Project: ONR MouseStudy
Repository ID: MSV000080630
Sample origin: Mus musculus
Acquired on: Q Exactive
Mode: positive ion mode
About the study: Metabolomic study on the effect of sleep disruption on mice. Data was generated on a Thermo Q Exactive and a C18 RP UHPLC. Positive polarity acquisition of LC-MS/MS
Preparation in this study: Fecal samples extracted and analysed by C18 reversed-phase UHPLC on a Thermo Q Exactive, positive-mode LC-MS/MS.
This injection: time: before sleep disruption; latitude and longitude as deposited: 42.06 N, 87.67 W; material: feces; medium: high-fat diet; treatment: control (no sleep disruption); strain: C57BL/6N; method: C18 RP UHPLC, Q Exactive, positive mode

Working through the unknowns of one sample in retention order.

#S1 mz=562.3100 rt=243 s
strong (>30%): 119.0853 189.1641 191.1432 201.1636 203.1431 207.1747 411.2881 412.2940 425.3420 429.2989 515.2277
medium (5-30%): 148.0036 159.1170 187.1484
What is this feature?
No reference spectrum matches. No confident formula. Fragments with one fitting formula: 159.1170 C12H15+, 119.0853 C9H11+.

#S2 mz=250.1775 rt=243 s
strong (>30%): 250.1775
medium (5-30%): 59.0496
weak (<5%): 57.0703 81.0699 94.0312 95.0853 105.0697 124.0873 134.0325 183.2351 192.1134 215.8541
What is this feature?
[M+Na]+ of C13H25NO2; a weak lead is 13-aminotridec-8-enoic acid, NCCCCC=CCCCCCCC(=O)O or something close to it. Likely class: Fatty Acyls. Another ion of the same compound would help confirm this.
Peak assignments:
250.1775: precursor
105.0697: C8H9+
95.0853: C7H11+
59.0496: C3H7O+
57.0703: C4H9+

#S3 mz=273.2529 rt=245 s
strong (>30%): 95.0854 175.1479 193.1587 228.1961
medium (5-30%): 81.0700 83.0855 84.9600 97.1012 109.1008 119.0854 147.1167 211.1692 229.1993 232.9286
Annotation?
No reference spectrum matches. No confident formula. Losses from the precursor: C2H7N to 228.1961. Fragments with one fitting formula: 109.1008 C8H13+, 97.1012 C7H13+, 83.0855 C6H11+.

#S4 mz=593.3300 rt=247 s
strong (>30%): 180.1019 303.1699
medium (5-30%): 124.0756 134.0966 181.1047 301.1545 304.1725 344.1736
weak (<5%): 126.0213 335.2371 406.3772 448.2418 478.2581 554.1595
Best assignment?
[M+H]+ of C33H44N4O6; best candidate, uncertain: Urobilinogen, CCC1=C(C)C(Cc2[nH]c(Cc3[nH]c(CC4NC(=O)C(C)=C4CC)c(C)c3CCC(=O)O)c(CCC(=O)O)c2C)NC1=O.
Structure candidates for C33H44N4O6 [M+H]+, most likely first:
Urobilinogen, CCC1=C(C)C(Cc2[nH]c(Cc3[nH]c(CC4NC(=O)C(C)=C4CC)c(C)c3CCC(=O)O)c(CCC(=O)O)c2C)NC1=O: 0.62
CCC1=C(C)C(Cc2[nH]c(Cc3[nH]c(CC4NC(=O)C(CC)=C4C)c(C)c3CCC(=O)O)c(CCC(=O)O)c2C)NC1=O: 0.06
other: 0.32
Peak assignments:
478.2581: C29H36NO5+
303.1699: C17H23N2O3+
301.1545: C17H21N2O3+
180.1019: C10H14NO2+
134.0966: C9H12N+
124.0756: C7H10NO+

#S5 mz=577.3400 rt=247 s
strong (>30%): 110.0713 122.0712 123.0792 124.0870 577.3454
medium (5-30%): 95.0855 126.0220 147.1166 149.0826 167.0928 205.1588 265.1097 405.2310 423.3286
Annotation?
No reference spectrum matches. No confident formula. Fragments with one fitting formula: 147.1166 C11H15+, 95.0855 C7H11+.

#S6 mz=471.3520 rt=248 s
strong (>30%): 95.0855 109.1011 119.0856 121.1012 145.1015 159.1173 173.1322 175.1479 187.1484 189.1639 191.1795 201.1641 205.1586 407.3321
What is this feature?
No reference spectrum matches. No confident formula. Fragments with one fitting formula: 173.1322 C13H17+, 159.1173 C12H15+, 145.1015 C11H13+, 121.1012 C9H13+, 119.0856 C9H11+, 109.1011 C8H13+, 95.0855 C7H11+.

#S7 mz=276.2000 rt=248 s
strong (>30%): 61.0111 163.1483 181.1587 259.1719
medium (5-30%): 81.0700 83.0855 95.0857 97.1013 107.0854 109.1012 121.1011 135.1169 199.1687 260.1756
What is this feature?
Ion formula probably C14H30NO2S+. A better scan would help confirm this.
Peak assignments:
259.1719: C14H27O2S+ (NH3 lost)
199.1687: C12H23O2+ (C2H7NS lost)
181.1587: C12H21O+ (C2H9NOS lost)
163.1483: C12H19+
135.1169: C10H15+
121.1011: C9H13+
109.1012: C8H13+
107.0854: C8H11+
97.1013: C7H13+
95.0857: C7H11+
83.0855: C6H11+
81.0700: C6H9+
61.0111: C2H5S+

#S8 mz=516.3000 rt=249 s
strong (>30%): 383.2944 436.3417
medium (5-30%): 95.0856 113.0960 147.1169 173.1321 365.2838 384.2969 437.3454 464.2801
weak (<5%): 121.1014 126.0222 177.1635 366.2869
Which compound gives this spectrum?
Likely formula C26H45NO7S ([M+H]+, ion C26H46NO7S+).
